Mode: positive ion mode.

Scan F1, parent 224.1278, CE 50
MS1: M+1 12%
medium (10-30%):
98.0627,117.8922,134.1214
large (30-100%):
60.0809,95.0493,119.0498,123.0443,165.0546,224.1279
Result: Mass differences fit C3H9N to 165.0546. Likely tyrosine betaine, C[N+](C)(C)C(Cc1ccc(O)cc1)C(=O)O (C12H18NO3, [M]+). Class: Carboxylic acids and derivatives. Observed at 278 s.
Candidates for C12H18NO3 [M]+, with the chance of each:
- tyrosine betaine, C[N+](C)(C)C(Cc1ccc(O)cc1)C(=O)O 0.73
- none of these 0.27

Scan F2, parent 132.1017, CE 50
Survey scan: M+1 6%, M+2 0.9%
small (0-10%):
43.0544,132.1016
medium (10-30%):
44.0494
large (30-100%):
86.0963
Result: Mass differences fit CH2O2 to 86.0963. Likely Leucine, CC(C)CC(N)C(=O)O or a close isomer (C6H13NO2, [M+H]+). Class: Carboxylic acids and derivatives. Observed at 279 s.
Candidates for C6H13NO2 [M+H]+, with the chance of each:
- Leucine, CC(C)CC(N)C(=O)O 0.82
- none of these 0.18

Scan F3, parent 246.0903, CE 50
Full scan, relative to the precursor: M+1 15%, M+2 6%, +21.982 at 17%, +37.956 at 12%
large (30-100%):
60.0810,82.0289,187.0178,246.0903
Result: Mass differences fit C3H9N to 187.0178. Best ion formula, uncertain: C9H16N3O3S+. Observed at 279 s.

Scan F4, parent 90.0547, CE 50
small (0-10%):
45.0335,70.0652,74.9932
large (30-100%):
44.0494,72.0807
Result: Mass differences fit CH2O2 to 44.0494. Likely formula C3H7NO2 ([M+H]+, ion C3H8NO2+). The spectrum may be mixed. Observed at 279 s.

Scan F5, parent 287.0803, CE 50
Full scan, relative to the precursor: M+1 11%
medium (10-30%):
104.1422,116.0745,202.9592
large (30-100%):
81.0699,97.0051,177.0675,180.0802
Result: Likely formula C9H20O6P2 ([M+H]+, ion C9H21O6P2+). Observed at 279 s.
Candidates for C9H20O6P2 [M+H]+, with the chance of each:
- CCC1(COP(C)(=O)OC)COP(C)(=O)OC1 0.39
- none of these 0.61

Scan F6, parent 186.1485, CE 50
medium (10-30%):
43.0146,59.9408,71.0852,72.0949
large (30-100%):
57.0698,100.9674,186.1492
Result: Best ion formula, uncertain: C10H20NO2+. The spectrum may be mixed. Observed at 279 s.

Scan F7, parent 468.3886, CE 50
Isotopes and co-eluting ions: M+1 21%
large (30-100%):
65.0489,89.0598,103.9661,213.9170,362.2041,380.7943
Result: Best ion formula, uncertain: C24H54NO7+. This scan alone may not settle the call. Much of the strong signal is not assigned to this ion. Observed at 279 s.

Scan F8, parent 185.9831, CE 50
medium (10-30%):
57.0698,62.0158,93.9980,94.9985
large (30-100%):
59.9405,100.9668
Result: Likely inorganic or metal-containing ion. This scan alone may not settle the call. The spectrum may be mixed. Observed at 280 s.

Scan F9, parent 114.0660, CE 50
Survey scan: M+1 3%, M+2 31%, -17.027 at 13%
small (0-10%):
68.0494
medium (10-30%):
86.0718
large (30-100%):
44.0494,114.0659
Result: Mass differences fit CO to 86.0718. Likely Creatinine, CN1CC(=O)NC1=N (C4H7N3O, [M+H]+). Class: Carboxylic acids and derivatives. Observed at 280 s.
Candidates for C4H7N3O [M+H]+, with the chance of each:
- Creatinine, CN1CC(=O)NC1=N 0.84
- none of these 0.16

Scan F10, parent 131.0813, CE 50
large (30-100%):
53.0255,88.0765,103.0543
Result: Mass differences fit HNCO to 88.0765. Composition C5H11N2O2+; not identified further. This scan alone may not settle the call. The spectrum may be mixed. Observed at 280 s.

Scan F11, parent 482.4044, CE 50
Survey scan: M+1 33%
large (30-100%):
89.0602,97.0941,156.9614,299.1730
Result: Composition C25H56NO7+; not identified further. This scan alone may not settle the call. Much of the strong signal is not assigned to this ion. Observed at 280 s.

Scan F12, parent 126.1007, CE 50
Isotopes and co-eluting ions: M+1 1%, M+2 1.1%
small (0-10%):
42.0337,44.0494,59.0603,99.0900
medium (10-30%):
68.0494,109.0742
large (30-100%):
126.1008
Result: Mass differences fit NH3 to 109.0742, HCN to 99.0900. By mass alone: 68.0494 C4H6N+, 59.0603 C2H7N2+, 44.0494 C2H6N+, 42.0337 C2H4N+. Observed at 281 s.

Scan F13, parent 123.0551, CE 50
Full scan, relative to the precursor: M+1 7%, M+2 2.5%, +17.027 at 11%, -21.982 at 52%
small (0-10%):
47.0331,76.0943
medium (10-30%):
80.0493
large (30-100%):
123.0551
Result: Mass differences fit HNCO to 80.0493. Likely formula C6H6N2O ([M+H]+, ion C6H7N2O+). Observed at 281 s.
Candidates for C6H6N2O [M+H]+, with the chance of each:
- Nicotinamide, NC(=O)c1cccnc1 0.43
- Isonicotinamide, NC(=O)c1ccncc1 0.11
- 4H-pyrrolo[1,2-e][1,2,5]oxadiazine, C1=NOc2cccn2C1 0.06
- none of these 0.40

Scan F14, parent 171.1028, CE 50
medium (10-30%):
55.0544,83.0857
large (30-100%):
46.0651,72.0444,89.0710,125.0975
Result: Mass differences fit CH2O2 to 125.0975. By mass alone: 83.0857 C6H11+, 55.0544 C4H7+. The spectrum may be mixed. Observed at 281 s.

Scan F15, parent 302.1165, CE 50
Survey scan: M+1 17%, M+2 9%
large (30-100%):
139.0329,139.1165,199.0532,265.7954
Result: Likely formula C12H19N3O4S ([M+H]+, ion C12H20N3O4S+). Class: Carboxylic acids and derivatives. This scan alone may not settle the call. Observed at 281 s.
Candidates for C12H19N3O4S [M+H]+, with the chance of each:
- COC(=O)CSc1ncc(CC(C(=O)[O-])[N+](C)(C)C)[nH]1 (in silico) 0.14
- none of these 0.86

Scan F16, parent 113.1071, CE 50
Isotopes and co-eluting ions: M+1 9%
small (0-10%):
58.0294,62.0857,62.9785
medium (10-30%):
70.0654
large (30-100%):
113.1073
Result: Likely formula C6H12N2 ([M+H]+, ion C6H13N2+). Observed at 282 s.

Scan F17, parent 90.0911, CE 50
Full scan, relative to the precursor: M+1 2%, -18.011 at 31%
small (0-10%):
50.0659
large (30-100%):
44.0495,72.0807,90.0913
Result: Mass differences fit H2O to 72.0807, C2H6O to 44.0495. Likely formula C4H11NO ([M+H]+, ion C4H12NO+). Observed at 283 s.
Candidates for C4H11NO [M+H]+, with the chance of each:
- Dimethylethanolamine, CN(C)CCO 0.41
- 2-(ethylamino)ethanol, CCNCCO 0.07
- none of these 0.52

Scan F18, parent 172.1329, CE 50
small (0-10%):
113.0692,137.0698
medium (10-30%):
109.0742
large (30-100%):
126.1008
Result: Composition C9H18NO2+; not identified further. This scan alone may not settle the call. Much of the strong signal is not assigned to this ion. The spectrum may be mixed. Observed at 283 s.

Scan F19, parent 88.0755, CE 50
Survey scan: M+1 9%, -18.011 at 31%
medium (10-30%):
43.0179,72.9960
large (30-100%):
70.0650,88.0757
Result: Mass differences fit H2O to 70.0650, C2H7N to 43.0179. Likely formula C4H9NO ([M+H]+, ion C4H10NO+). Observed at 283 s.
Candidates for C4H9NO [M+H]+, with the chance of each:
- 2-(1-Aziridinyl)ethanol, OCCN1CC1 0.32
- 3-aminobut-3-en-2-ol, C=C(N)C(C)O 0.05
- (1-methylaziridin-2-yl)methanol, CN1CC1CO 0.04
- none of these 0.59

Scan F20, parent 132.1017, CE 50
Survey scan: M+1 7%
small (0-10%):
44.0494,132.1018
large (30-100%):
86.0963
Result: Mass differences fit CH2O2 to 86.0963. Likely Leucine, CC(C)CC(N)C(=O)O or a close isomer (C6H13NO2, [M+H]+). Class: Carboxylic acids and derivatives. Observed at 283 s.
Candidates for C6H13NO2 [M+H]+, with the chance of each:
- Leucine, CC(C)CC(N)C(=O)O 0.83
- none of these 0.17

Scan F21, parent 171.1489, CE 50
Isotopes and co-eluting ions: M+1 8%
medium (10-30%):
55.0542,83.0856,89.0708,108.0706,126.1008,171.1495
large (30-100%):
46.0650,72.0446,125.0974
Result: Likely formula C9H18N2O ([M+H]+, ion C9H19N2O+). Class: Organic carbonic acids and derivatives. Observed at 284 s.
Candidates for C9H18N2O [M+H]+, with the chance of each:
- 3-Cyclohexyl-1,1-dimethylurea, CN(C)C(=O)NC1CCCCC1 0.34
- none of these 0.66

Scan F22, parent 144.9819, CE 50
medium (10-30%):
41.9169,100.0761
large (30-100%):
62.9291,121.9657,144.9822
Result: Likely inorganic or metal-containing ion. Observed at 284 s.

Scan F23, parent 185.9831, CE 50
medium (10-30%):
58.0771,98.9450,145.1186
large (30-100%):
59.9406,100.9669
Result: Likely inorganic or metal-containing ion. The spectrum may be mixed. Observed at 285 s.

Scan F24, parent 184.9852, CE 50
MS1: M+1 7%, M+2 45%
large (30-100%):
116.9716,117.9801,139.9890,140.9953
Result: Likely inorganic or metal-containing ion. This scan alone may not settle the call. Observed at 285 s.

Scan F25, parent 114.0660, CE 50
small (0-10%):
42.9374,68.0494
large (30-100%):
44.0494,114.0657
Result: Likely formula C4H7N3O ([M+H]+, ion C4H8N3O+). Observed at 285 s.
Candidates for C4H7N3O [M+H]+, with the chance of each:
- Creatinine, CN1CC(=O)NC1=N 0.37
- none of these 0.63

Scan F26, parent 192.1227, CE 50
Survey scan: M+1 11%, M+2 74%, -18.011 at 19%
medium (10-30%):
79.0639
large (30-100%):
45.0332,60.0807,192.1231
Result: Mass differences fit C5H8O4 to 60.0807. Likely formula C8H17NO4 ([M+H]+, ion C8H18NO4+). Observed at 285 s.

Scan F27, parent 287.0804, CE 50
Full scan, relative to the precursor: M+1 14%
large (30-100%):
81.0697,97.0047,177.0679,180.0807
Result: Likely formula C9H20O6P2 ([M+H]+, ion C9H21O6P2+). Observed at 285 s.
Candidates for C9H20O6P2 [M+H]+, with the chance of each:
- CCC1(COP(C)(=O)OC)COP(C)(=O)OC1 0.40
- none of these 0.60

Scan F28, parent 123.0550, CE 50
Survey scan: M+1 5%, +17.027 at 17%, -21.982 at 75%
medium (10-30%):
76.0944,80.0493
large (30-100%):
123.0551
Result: Mass differences fit HNCO to 80.0493. Likely formula C6H6N2O ([M+H]+, ion C6H7N2O+). This scan alone may not settle the call. Observed at 286 s.
Candidates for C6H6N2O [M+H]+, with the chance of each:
- Nicotinamide, NC(=O)c1cccnc1 0.44
- Isonicotinamide, NC(=O)c1ccncc1 0.10
- none of these 0.46

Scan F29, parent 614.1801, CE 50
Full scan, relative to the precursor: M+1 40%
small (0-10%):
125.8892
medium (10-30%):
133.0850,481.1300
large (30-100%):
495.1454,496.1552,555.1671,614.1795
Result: Tentative formulas, best first: C37H28NO8+, score 0.29. Observed at 286 s.

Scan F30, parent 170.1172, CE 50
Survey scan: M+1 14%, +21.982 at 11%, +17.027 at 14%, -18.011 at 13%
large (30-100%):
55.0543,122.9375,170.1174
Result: Composition C9H16NO2+; not identified further. This scan alone may not settle the call. Observed at 286 s.

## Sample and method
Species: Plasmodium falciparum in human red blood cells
MS platform: Thermo Orbitrap Exploris 240
Run details: strain: PfD7-GFP; health: infected; time: 8 h; dose: 41 µM; material: red blood cells; chromatography: HILIC; Atlantis Premier BEH Z-HILIC (100 x 2.1mm, 1.7um)
Data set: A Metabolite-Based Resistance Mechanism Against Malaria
